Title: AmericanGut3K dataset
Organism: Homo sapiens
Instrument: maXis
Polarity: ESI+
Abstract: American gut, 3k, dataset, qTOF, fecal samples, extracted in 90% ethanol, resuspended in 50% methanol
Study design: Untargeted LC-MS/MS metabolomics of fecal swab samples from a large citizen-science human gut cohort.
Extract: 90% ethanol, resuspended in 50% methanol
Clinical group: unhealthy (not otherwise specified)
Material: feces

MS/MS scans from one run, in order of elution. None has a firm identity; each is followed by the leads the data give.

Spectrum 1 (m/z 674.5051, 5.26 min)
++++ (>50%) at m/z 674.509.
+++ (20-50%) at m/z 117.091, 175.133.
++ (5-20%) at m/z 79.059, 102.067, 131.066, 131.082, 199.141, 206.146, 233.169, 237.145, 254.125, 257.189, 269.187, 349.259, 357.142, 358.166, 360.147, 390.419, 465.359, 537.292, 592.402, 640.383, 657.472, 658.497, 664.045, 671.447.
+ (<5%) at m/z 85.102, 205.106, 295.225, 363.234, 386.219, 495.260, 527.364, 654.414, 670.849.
Small ions: 117.091 C6H13O2+. Formula: undetermined. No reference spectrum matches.

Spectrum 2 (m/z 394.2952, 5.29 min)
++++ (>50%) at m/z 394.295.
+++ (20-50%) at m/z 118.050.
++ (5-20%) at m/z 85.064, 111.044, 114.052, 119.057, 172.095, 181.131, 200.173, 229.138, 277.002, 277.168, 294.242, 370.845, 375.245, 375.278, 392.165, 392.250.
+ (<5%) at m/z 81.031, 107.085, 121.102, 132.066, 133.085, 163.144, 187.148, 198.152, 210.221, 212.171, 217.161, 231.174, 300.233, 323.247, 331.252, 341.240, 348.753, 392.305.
Best ion formula, uncertain: C23H40NO4+. This scan alone may not settle the call.

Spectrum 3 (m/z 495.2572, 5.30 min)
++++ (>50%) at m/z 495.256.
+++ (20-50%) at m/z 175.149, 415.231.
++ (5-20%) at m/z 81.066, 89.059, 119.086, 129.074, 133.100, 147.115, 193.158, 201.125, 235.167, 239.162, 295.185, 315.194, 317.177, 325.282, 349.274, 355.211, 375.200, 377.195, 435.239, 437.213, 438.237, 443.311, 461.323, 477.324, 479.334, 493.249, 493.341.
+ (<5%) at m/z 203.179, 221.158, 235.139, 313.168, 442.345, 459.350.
Best ion formula, uncertain: C24H40NaO9+. This scan alone may not settle the call.

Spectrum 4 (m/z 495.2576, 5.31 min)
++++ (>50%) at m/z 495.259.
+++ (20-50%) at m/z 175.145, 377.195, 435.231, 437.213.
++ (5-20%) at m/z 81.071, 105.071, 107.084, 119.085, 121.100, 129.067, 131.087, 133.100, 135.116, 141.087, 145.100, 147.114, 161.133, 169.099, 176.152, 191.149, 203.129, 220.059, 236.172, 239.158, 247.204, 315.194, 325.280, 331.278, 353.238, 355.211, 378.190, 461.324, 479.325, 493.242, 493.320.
Best ion formula, uncertain: C26H39O9+.

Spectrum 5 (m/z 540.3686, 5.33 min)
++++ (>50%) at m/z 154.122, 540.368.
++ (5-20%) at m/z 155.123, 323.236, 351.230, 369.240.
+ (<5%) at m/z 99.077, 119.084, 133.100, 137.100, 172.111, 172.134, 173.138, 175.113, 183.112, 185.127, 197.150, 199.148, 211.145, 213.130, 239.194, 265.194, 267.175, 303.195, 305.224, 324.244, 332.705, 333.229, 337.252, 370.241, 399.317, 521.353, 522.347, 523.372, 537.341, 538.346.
[M+H]+ of C33H49NO5; a weak lead is Phe-DCA, CC(CCC(=O)NC(Cc1ccccc1)C(=O)O)C1CCC2C3CCC4CC(O)CCC4(C)C3CC(O)C12C or something close to it. This scan alone may not settle the call. Estimated probability 0.65.
Peak formulas, by exact mass: 119.084: C9H11+; 154.122: C9H16NO+; 199.148: C15H19+; 265.194: C20H25+; 267.175: C19H23O+; 323.236: C23H31O+; 351.230: C24H31O2+; 369.240: C24H33O3+; 540.368: C33H50NO5+ precursor
Possible structures (probability): 0.16 Phe-DCA, CC(CCC(=O)NC(Cc1ccccc1)C(=O)O)C1CCC2C3CCC4CC(O)CCC4(C)C3CC(O)C12C as [M+H]+; 0.12 Phenylalanine conjugated chenodeoxycholic acid, CC(CCC(=O)NC(Cc1ccccc1)C(=O)O)C1CCC2C3C(O)CC4CC(O)CCC4(C)C3CCC12C as [M+H]+; 0.03 CC(CCC(=O)NC(CO)C(O)c1ccccc1)C1CCC2C3C(O)CC4CC(O)CCC4(C)C3CC(O)C12C as [M+H-H2O]+; 0.69 something else

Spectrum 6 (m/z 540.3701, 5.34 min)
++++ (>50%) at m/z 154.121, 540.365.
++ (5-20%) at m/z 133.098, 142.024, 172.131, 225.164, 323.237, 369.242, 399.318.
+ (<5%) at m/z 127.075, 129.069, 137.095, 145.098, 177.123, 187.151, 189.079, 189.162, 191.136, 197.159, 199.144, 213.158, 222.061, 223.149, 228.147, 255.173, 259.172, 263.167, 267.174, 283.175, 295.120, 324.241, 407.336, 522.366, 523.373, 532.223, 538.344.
[M+H]+ of C33H49NO5; a weak lead is Phe-DCA, CC(CCC(=O)NC(Cc1ccccc1)C(=O)O)C1CCC2C3CCC4CC(O)CCC4(C)C3CC(O)C12C or something close to it. This scan alone may not settle the call. Estimated probability 0.54.
Peak formulas, by exact mass: 127.075: C7H11O2+; 129.069: C10H9+; 137.095: C9H13O+; 154.121: C9H16NO+; 172.131: C9H18NO2+; 189.162: C14H21+; 225.164: C17H21+; 255.173: C18H23O+; 267.174: C19H23O+; 323.237: C23H31O+; 369.242: C24H33O3+; 540.365: C33H50NO5+ precursor
Possible structures for C33H49NO5 [M+H]+ (probability): 0.14 Phe-DCA, CC(CCC(=O)NC(Cc1ccccc1)C(=O)O)C1CCC2C3CCC4CC(O)CCC4(C)C3CC(O)C12C; 0.11 Phenylalanine conjugated chenodeoxycholic acid, CC(CCC(=O)NC(Cc1ccccc1)C(=O)O)C1CCC2C3C(O)CC4CC(O)CCC4(C)C3CCC12C; 0.75 something else

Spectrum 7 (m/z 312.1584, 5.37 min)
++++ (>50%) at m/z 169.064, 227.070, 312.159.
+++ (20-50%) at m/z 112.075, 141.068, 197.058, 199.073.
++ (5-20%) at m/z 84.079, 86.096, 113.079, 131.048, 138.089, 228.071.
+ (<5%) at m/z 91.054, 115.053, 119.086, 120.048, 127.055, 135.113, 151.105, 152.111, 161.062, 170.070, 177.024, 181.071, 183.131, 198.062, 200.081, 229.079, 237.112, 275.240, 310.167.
[M+H]+ of C19H21NO3, probably Piperettine, O=C(C=CC=CC=Cc1ccc2c(c1)OCO2)N1CCCCC1. Likely class: Benzodioxoles. Estimated probability 0.71.
Peak formulas, by exact mass: 86.096: C5H12N+; 91.054: C7H7+ benzyl/tropylium; 112.075: C6H10NO+; 115.053: C9H7+; 131.048: C9H7O+; 141.068: C11H9+; 169.064: C12H9O+; 197.058: C13H9O2+; 199.073: C13H11O2+; 227.070: C14H11O3+; 312.159: C19H22NO3+ precursor
Possible structures for C19H21NO3 [M+H]+ (probability): 0.71 Piperettine, O=C(C=CC=CC=Cc1ccc2c(c1)OCO2)N1CCCCC1; 0.29 something else

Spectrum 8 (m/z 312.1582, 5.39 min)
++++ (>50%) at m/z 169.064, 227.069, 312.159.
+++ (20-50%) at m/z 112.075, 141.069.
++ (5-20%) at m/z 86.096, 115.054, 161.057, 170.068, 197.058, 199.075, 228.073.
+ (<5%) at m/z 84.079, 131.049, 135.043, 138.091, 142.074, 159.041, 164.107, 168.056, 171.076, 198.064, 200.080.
[M+H]+ of C19H21NO3, probably Piperettine, O=C(C=CC=CC=Cc1ccc2c(c1)OCO2)N1CCCCC1. Likely class: Benzodioxoles. Estimated probability 0.71.
Peak formulas, by exact mass: 86.096: C5H12N+; 112.075: C6H10NO+; 115.054: C9H7+; 131.049: C9H7O+; 141.069: C11H9+; 169.064: C12H9O+; 197.058: C13H9O2+; 199.075: C13H11O2+; 227.069: C14H11O3+; 312.159: C19H22NO3+ precursor
Possible structures for C19H21NO3 [M+H]+ (probability): 0.71 Piperettine, O=C(C=CC=CC=Cc1ccc2c(c1)OCO2)N1CCCCC1; 0.29 something else

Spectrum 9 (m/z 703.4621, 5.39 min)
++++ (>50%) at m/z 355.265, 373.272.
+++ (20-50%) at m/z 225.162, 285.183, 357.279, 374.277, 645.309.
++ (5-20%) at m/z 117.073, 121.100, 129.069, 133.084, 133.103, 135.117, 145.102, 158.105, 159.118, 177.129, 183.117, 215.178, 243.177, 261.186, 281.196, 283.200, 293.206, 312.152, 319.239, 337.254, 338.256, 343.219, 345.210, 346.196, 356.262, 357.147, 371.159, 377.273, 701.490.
Small ions: 135.117 C10H15+, 129.069 C10H9+. Formula: undetermined. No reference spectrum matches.

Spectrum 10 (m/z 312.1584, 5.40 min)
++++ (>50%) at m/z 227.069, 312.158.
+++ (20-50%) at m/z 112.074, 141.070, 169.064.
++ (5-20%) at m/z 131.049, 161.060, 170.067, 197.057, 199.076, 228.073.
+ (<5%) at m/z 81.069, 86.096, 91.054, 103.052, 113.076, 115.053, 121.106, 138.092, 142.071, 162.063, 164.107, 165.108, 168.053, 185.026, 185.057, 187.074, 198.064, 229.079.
[M+H]+ of C19H21NO3, probably Piperettine, O=C(C=CC=CC=Cc1ccc2c(c1)OCO2)N1CCCCC1. Likely class: Benzodioxoles. Estimated probability 0.71.
Peak formulas, by exact mass: 91.054: C7H7+ benzyl/tropylium; 112.074: C6H10NO+; 115.053: C9H7+; 131.049: C9H7O+; 141.070: C11H9+; 164.107: C10H14NO+; 169.064: C12H9O+; 187.074: C12H11O2+; 197.057: C13H9O2+; 227.069: C14H11O3+; 312.158: C19H22NO3+ precursor
Possible structures for C19H21NO3 [M+H]+ (probability): 0.71 Piperettine, O=C(C=CC=CC=Cc1ccc2c(c1)OCO2)N1CCCCC1; 0.29 something else

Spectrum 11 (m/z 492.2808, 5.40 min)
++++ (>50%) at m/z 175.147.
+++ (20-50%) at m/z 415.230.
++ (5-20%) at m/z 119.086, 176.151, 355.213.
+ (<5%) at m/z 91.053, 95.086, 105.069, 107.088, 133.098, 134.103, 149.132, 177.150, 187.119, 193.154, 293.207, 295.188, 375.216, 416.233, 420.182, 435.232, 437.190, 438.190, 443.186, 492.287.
C23H42NO10+; most likely C23H38O10 as [M+NH4]+. No structure assigned. Likely class: Carboxylic acids and derivatives. Estimated probability 0.84.
Peak formulas, by exact mass: 119.086: C9H11+; 175.147: C13H19+; 415.230: C21H35O8+
Possible structures for C23H38O10 [M+NH4]+ (probability): 0.09 (4,6,7,9-tetraacetyloxy-5-propyldecan-2-yl) acetate, CCCC(C(CC(C)OC(C)=O)OC(C)=O)C(OC(C)=O)C(CC(C)OC(C)=O)OC(C)=O; 0.05 CCCC(CC(CC(CC(CC(C)OC(C)=O)OC(C)=O)OC(C)=O)OC(C)=O)OC(C)=O (in silico); 0.86 something else

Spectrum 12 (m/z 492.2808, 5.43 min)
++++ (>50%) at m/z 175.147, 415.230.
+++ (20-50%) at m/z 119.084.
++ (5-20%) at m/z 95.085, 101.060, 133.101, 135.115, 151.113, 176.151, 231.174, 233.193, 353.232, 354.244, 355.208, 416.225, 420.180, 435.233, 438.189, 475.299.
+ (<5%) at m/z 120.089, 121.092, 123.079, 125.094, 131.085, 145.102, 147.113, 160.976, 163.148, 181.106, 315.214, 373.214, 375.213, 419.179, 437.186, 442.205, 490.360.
Best ion formula, uncertain: C23H42NO10+. Estimated probability 0.63.
Peak formulas, by exact mass: 95.085: C7H11+; 101.060: C5H9O2+; 119.084: C9H11+; 131.085: C10H11+; 133.101: C10H13+; 175.147: C13H19+; 181.106: C7H17O5+; 231.174: C16H23O+; 315.214: C17H31O5+; 353.232: C20H33O5+; 355.208: C19H31O6+; 375.213: C22H31O5+; 415.230: C21H35O8+; 416.225: C20H34NO8+

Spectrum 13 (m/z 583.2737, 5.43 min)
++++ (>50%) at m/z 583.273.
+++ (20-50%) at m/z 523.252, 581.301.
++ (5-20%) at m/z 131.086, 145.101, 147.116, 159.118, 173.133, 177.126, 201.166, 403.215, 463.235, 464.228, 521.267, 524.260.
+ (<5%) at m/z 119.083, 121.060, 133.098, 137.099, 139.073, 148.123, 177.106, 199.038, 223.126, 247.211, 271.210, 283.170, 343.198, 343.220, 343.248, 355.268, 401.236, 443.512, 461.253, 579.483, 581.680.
Best ion formula, uncertain: C27H44NaO12+. This scan alone may not settle the call. Estimated probability 0.77.
Peak formulas, by exact mass: 131.086: C10H11+; 139.073: C6H12NaO2+; 145.101: C11H13+; 147.116: C11H15+; 173.133: C13H17+; 177.126: C12H17O+; 199.038: C12H7O3+; 343.220: C20H32NaO3+; 343.248: C19H35O5+; 401.236: C17H37O10+; 403.215: C16H35O11+; 461.253: C26H37O7+; 521.267: C26H42NaO9+; 523.252: C27H39O10+; 524.260: C27H40O10+•; 583.273: C27H44NaO12+ precursor

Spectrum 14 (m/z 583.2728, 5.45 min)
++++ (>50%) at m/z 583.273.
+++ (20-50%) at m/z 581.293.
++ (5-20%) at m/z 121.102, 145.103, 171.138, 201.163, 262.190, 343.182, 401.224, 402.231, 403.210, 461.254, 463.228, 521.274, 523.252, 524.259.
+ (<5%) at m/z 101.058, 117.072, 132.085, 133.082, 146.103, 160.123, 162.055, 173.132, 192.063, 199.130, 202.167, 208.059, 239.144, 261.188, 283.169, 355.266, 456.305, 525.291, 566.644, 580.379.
Best ion formula, uncertain: C27H44NaO12+. This scan alone may not settle the call.

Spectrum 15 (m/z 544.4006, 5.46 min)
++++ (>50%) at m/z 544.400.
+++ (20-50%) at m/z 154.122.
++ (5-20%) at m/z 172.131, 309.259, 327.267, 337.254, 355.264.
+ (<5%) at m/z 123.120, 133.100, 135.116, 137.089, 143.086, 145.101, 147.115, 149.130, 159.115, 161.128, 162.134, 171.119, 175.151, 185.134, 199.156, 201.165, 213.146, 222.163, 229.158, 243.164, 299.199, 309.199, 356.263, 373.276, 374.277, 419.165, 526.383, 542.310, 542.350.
Best ion formula, uncertain: C33H54NO5+. Estimated probability 0.84.
Peak formulas, by exact mass: 133.100: C10H13+; 135.116: C10H15+; 143.086: C11H11+; 145.101: C11H13+; 154.122: C9H16NO+; 159.115: C12H15+; 172.131: C9H18NO2+; 213.146: C12H21O3+; 229.158: C16H21O+; 299.199: C20H27O2+; 327.267: C23H35O+; 374.277: C24H38O3+•; 526.383: C33H52NO4+; 544.400: C33H54NO5+ precursor

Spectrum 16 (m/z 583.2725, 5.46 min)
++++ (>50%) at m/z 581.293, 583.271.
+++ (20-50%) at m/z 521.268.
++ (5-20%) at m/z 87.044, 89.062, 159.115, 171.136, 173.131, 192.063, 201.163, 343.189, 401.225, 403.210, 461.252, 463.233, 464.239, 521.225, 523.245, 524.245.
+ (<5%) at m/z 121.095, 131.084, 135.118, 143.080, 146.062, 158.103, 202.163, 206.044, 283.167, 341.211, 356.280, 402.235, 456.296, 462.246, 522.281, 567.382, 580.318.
Best ion formula, uncertain: C27H44NaO12+. This scan alone may not settle the call.
